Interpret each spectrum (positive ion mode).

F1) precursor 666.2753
107.0496 : 14 "C7H7O+"; 161.0595 : 20 "C10H9O2+";
167.0703 : 100 "C9H11O3+"; 175.0752 : 23 "C11H11O2+";
187.0754 : 31 "C12H11O2+"; 281.1171 : 23 "C18H17O3+";
309.1119 : 12 "C19H17O4+"; 341.1383 : 52 "C20H21O5+";
353.1381 : 18 "C21H21O5+"; 371.1488 : 25 "C21H23O6+"
Interpretation: Likely formula C32H40O14 ([M+NH4]+, ion C32H44NO14+). Confidence 0.72. Collision energy 27.5.

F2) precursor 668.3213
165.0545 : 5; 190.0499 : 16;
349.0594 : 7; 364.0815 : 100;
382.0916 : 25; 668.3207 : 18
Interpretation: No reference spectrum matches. Ranked ion formulas (unconfirmed): C40H46NO8+, score 0.42. Collision energy 27.5.

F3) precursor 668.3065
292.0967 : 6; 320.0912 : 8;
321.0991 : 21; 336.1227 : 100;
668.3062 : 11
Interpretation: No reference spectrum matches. Ranked ion formulas (unconfirmed): C36H46NO11+, score 0.41. Collision energy 27.5.

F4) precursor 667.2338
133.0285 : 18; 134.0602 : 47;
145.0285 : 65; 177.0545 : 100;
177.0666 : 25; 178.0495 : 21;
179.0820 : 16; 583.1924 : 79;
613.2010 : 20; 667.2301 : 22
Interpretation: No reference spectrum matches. Ranked ion formulas (unconfirmed): C30H39N2O15+, score 0.55. If C30H39N2O15+: main product ions: 583.1924 C29H31N2O11+, 179.0820 C9H11N2O2+, 178.0495 C9H8NO3+, 177.0666 C9H9N2O2+, 177.0545 C10H9O3+, 145.0285 C9H5O2+, 134.0602 C8H8NO+, 133.0285 C8H5O2+. Mass differences fit 3 H2O to 613.2010. Collision energy 27.5.

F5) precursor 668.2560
85.0291 : 8 "C4H5O2+"; 151.0754 : 12 "C9H11O2+";
180.1018 : 5 "C10H14NO2+"; 190.0862 : 40 "C11H12NO2+";
191.0942 : 20 "C11H13NO2+•"; 192.1022 : 7 "C11H14NO2+";
208.0971 : 13 "C11H14NO3+"; 326.1377 : 13 "C19H20NO4+";
344.1490 : 83 "C19H22NO5+"; 668.2551 : 100 "precursor"
Interpretation: Best ion formula, uncertain: C31H42NO15+. Confidence 0.51. Collision energy 27.5.

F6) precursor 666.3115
107.0495 : 8 "C7H7O+"; 167.0702 : 100 "C9H11O3+";
193.0863 : 11 "C11H13O3+"; 249.1126 : 15 "C14H17O4+";
319.0833 : 8; 334.1066 : 12 "C20H16NO4+";
361.1649 : 13 "C20H25O6+"; 371.1480 : 10 "C21H23O6+";
389.1582 : 35 "C21H25O7+"; 421.1835 : 8
Interpretation: Likely formula C33H44O13 ([M+NH4]+, ion C33H48NO13+). Confidence 0.79. Collision energy 27.5.

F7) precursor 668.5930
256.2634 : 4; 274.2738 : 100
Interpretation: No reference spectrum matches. Ranked ion formulas (unconfirmed): C39H78N3O5+, score 0.15. Collision energy 27.5.

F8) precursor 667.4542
67.0551 : 2 "C5H7+"; 79.0550 : 1 "C6H7+";
81.0704 : 1 "C6H9+"; 93.0705 : 2 "C7H9+";
136.0388 : 1; 243.0411 : 1;
272.2625 : 1; 317.2086 : 5 "C18H30NaO3+";
373.2313 : 2; 667.4543 : 100 "precursor"
Interpretation: Best ion formula, uncertain: C39H64NaO7+. Confidence 0.62. Collision energy 27.5.
Ranked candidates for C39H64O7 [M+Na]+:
- DG(9D3/9D3/0:0), CCCc1oc(CCCCCCCCC(=O)OCC(CO)OC(=O)CCCCCCCCc2oc(CCC)c(C)c2C)c(C)c1C: 29%
- none of these: 71%

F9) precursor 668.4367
67.0551 : 23 "C5H7+"; 73.0293 : 26 "C3H5O2+";
81.0705 : 19 "C6H9+"; 93.0705 : 22 "C7H9+";
95.0862 : 22 "C7H11+"; 99.0446 : 100 "C5H7O2+";
243.0868 : 18 "C11H15O6+"; 320.0928 : 33 "C19H14NO4+";
495.3071 : 17; 531.3284 : 18
Interpretation: Best ion formula, uncertain: C36H62NO10+. Confidence 0.61. Collision energy 27.5.

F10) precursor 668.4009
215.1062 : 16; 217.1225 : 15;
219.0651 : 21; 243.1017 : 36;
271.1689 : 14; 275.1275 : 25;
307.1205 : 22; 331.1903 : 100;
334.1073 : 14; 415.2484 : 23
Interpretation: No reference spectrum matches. Ranked ion formulas (unconfirmed): C35H58NO11+, score 0.57. If C35H58NO11+: main product ions: 415.2484 C25H35O5+, 334.1073 C20H16NO4+, 331.1903 C20H27O4+, 275.1275 C16H19O4+, 271.1689 C18H23O2+, 243.1017 C15H15O3+, 219.0651 C12H11O4+, 217.1225 C14H17O2+, 215.1062 C14H15O2+. Collision energy 27.5.

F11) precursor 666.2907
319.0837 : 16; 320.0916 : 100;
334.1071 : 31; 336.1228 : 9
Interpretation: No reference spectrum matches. Ranked ion formulas (unconfirmed): C36H44NO11+, score 0.47. Collision energy 27.5.

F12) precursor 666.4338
60.0818 : 6 "C3H10N+"; 86.0971 : 24 "C5H12N+";
125.0000 : 11 "C2H6O4P+"; 184.0734 : 100 "C5H15NO4P+";
666.4343 : 30 "precursor"
Interpretation: Tentatively the lipid PC 25:1;O2 (C33H64NO10P, [M+H]+). Confidence 0.70. Collision energy 27.5.

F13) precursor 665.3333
137.0597 : 2 "C8H9O2+"; 459.2214 : 3;
460.2261 : 9; 461.2340 : 12;
473.2343 : 3; 505.2258 : 7;
533.2545 : 62 "C33H33N4O3+"; 593.2757 : 33 "C35H37N4O5+ (C4H8O lost)";
605.3128 : 24 "C37H41N4O4+ (C2H4O2 lost)"; 665.3337 : 100 "precursor"
Interpretation: Best ion formula, uncertain: C39H45N4O6+. Confidence 0.54. Collision energy 27.5.
Ranked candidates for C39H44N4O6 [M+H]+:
- CC=CCOC(=O)CCC1C2=C3c4[nH]c(c(C)c4C(=O)C3C(=O)OC)C=c3[nH]c(c(C=O)c3CC)=Cc3[nH]c(c(C)c3CC)C=C(N2)C1C: 13%
- C=CC1=C2C=c3[nH]c(c(CC)c3C)=Cc3[nH]c4c(c3C)C(=O)C(C(=O)OC)C4=C3NC(=CC(=C1C)[NH+]2[O-])C(C)C3CCC(=O)OCC=CC: 7%
- C=Cc1c2[nH]c(c1C)C=C1NC(=C3C4=C(C(=O)C3C(=O)OC)C(C)=C(C=c3[nH]c(c(C)c3CC)=C2)[NH+]4[O-])C(CCC(=O)OCC=CC)C1C: 6%
- C=Cc1c2[nH]c(c1C)C=C1C(C)C(CCC(=O)OCC=CC)C(=C3c4[nH]c(c(C)c4C(=O)C3C(=O)OC)C=c3[nH]c(c(C)c3CC)=C2)[NH+]1[O-]: 4%
- none of these: 70%

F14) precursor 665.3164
99.0445 : 46 "C5H7O2+"; 185.0962 : 11 "C13H13O+";
187.0753 : 40 "C12H11O2+"; 201.0912 : 22 "C13H13O2+";
229.0859 : 26 "C14H13O3+"; 247.0963 : 100 "C14H15O4+";
320.0903 : 12 "C16H16O7+•"; 369.2076 : 28 "C23H29O4+";
387.2164 : 35 "C23H31O5+"; 647.3243 : 11
Interpretation: Best ion formula, uncertain: C34H49O13+. Confidence 0.84. Collision energy 27.5.

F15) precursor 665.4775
107.0857 : 12 "C8H11+"; 145.1015 : 18 "C11H13+";
159.1168 : 15 "C12H15+"; 253.1943 : 11 "C19H25+";
279.2108 : 16 "C21H27+"; 297.2214 : 69 "C21H29O+";
315.2320 : 100 "C21H31O2+"; 321.1003 : 12;
336.1229 : 32; 337.1263 : 27
Interpretation: Best ion formula, uncertain: C42H65O6+. Confidence 0.69. Collision energy 27.5.

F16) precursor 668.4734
93.0704 : 39 "C7H9+"; 95.0861 : 69 "C7H11+";
105.0704 : 37 "C8H9+"; 107.0860 : 36 "C8H11+";
119.0857 : 61 "C9H11+"; 133.1014 : 87 "C10H13+";
135.1168 : 40 "C10H15+"; 137.0959 : 59 "C9H13O+";
175.1482 : 100 "C13H19+"; 193.1587 : 62 "C13H21O+"
Interpretation: Best ion formula, uncertain: C37H66NO9+. Confidence 0.63. Collision energy 27.5.

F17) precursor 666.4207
73.0291 : 18 "C3H5O2+"; 81.0342 : 16 "C5H5O+";
91.0546 : 17 "C7H7+"; 99.0446 : 100 "C5H7O2+";
105.0705 : 12 "C8H9+"; 107.0860 : 12 "C8H11+";
119.0858 : 16 "C9H11+"; 171.1161 : 12 "C13H15+";
511.3034 : 13; 529.3138 : 16
Interpretation: Best ion formula, uncertain: C36H60NO10+. Confidence 0.60. Collision energy 27.5.

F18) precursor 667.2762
461.2368 : 7 "C32H31NO2+•"; 493.2222 : 28;
521.2559 : 8; 551.2702 : 9;
565.2441 : 20 "C33H33N4O5+"; 579.2566 : 10;
580.2692 : 17 "C36H38NO6+ (CHN3O2 lost)"; 607.2932 : 20;
635.2483 : 8 "C36H35N4O7+ (CH4O lost)"; 667.2784 : 100 "precursor"
Interpretation: Likely formula C37H38N4O8 ([M+H]+, ion C37H39N4O8+). Confidence 0.74. Collision energy 27.5.

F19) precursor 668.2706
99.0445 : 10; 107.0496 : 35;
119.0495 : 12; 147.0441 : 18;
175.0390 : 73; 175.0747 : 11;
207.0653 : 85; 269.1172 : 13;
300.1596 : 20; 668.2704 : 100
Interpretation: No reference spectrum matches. Ranked ion formulas (unconfirmed): C35H42NO12+, score 0.46. Low-mass fragments fit 107.0496 C7H7O+, 99.0445 C5H7O2+. Collision energy 27.5.

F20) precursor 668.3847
61.0293 : 26 "C2H5O2+"; 67.0551 : 44 "C5H7+";
81.0706 : 65 "C6H9+"; 85.0291 : 39 "C4H5O2+";
91.0395 : 37 "C3H7O3+"; 95.0861 : 56 "C7H11+";
217.1951 : 56 "C16H25+"; 235.2053 : 100 "C16H27O+";
309.2422 : 26 "C19H33O3+"; 327.2524 : 53 "C19H35O4+"
Interpretation: Best ion formula, uncertain: C31H58NO14+. Collision energy 27.5.

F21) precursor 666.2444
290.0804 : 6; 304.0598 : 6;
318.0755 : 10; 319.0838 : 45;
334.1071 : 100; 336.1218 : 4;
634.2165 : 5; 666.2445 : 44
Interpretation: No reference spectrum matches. Ranked ion formulas (unconfirmed): C37H36N3O9+, score 0.14. Collision energy 27.5.

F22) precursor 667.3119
433.2409 : 4; 446.2125 : 3 "C31H28NO2+";
447.2167 : 3; 459.2174 : 3;
460.2247 : 12; 461.2334 : 14;
473.2330 : 3; 533.2536 : 10;
607.2911 : 49 "C36H39N4O5+ (C2H4O2 lost)"; 667.3123 : 100 "precursor"
Interpretation: Best ion formula, uncertain: C38H43N4O7+. Confidence 0.72. Collision energy 27.5.

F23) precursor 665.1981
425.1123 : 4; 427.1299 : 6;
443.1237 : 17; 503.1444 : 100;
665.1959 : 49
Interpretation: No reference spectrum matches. Ranked ion formulas (unconfirmed): C33H33N2O13+, score 0.14. Mass differences fit C6H10O5 to 503.1444. Collision energy 27.5.

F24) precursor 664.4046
67.0551 : 23 "C5H7+"; 73.0291 : 19 "C3H5O2+";
79.0551 : 19 "C6H7+"; 81.0705 : 26 "C6H9+";
91.0548 : 18 "C7H7+"; 95.0861 : 18 "C7H11+";
99.0446 : 100 "C5H7O2+"; 117.0702 : 23 "C9H9+";
119.0859 : 19 "C9H11+"; 145.1009 : 19 "C11H13+"
Interpretation: Best ion formula, uncertain: C36H58NO10+. This spectrum alone may not be enough to confirm it. Confidence 0.68. Collision energy 27.5.

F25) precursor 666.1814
85.0291 : 13 "C4H5O2+"; 188.0707 : 39 "C11H10NO2+";
189.0784 : 21 "C11H11NO2+•"; 206.0816 : 17 "C11H12NO3+";
206.1170 : 9 "C12H16NO2+"; 324.1231 : 19 "C19H18NO4+";
342.1335 : 100 "C19H20NO5+"; 428.1127 : 25 "C25H18NO6+";
458.1232 : 68 "C26H20NO7+"; 504.1283 : 66 "C27H22NO9+"
Interpretation: Best ion formula, uncertain: C33H32NO14+. Confidence 0.60. Collision energy 27.5.

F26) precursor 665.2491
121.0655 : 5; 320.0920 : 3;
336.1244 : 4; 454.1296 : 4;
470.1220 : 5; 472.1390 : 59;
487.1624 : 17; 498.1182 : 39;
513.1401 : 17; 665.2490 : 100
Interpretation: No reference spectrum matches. Ranked ion formulas (unconfirmed): C38H37N2O9+, score 0.12. Low-mass fragments fit 121.0655 C8H9O+. Collision energy 27.5.

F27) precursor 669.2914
434.2105 : 4; 435.2179 : 4;
449.1982 : 4; 463.2136 : 4;
507.2424 : 17 "C36H31N2O+"; 535.2338 : 30;
567.2617 : 12 "C33H35N4O5+"; 595.2546 : 14 "C34H35N4O6+ (C3H6O2 lost)";
609.2701 : 10 "C35H37N4O6+ (C2H4O2 lost)"; 669.2916 : 100 "precursor"
Interpretation: Likely formula C37H40N4O8 ([M+H]+, ion C37H41N4O8+). Confidence 0.79. Collision energy 27.5.

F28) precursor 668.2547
85.0291 : 12 "C4H5O2+"; 151.0753 : 11 "C9H11O2+";
190.0863 : 41 "C11H12NO2+"; 191.0947 : 18 "C11H13NO2+•";
192.1022 : 8 "C11H14NO2+"; 207.0661 : 8 "C11H11O4+";
208.0969 : 15 "C11H14NO3+"; 326.1386 : 11 "C19H20NO4+";
344.1489 : 84 "C19H22NO5+"; 668.2552 : 100 "precursor"
Interpretation: Best ion formula, uncertain: C31H42NO15+. Confidence 0.51. Collision energy 27.5.

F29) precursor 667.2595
55.0188 : 9 "C3H3O+"; 81.0341 : 5 "C5H5O+";
99.0446 : 43 "C5H7O2+"; 139.0754 : 12 "C8H11O2+";
147.0443 : 5 "C9H7O2+"; 175.0389 : 28 "C10H7O3+";
193.0493 : 7 "C10H9O4+"; 207.0652 : 100 "C11H11O4+";
225.0756 : 34 "C11H13O5+"; 323.1123 : 11 "C16H19O7+"
Interpretation: Best ion formula, uncertain: C32H43O15+. Confidence 0.77. Collision energy 27.5.

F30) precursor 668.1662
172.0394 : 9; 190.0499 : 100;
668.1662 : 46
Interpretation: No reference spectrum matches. Ranked ion formulas (unconfirmed): C25H34NO20+, score 0.86. If C25H34NO20+: peaks explained: 190.0499 C10H8NO3+, 172.0394 C10H6NO2+. Collision energy 27.5.

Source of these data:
Species named by the depositors: Coptis chinensis
Acquired on: Q Exactive
Title: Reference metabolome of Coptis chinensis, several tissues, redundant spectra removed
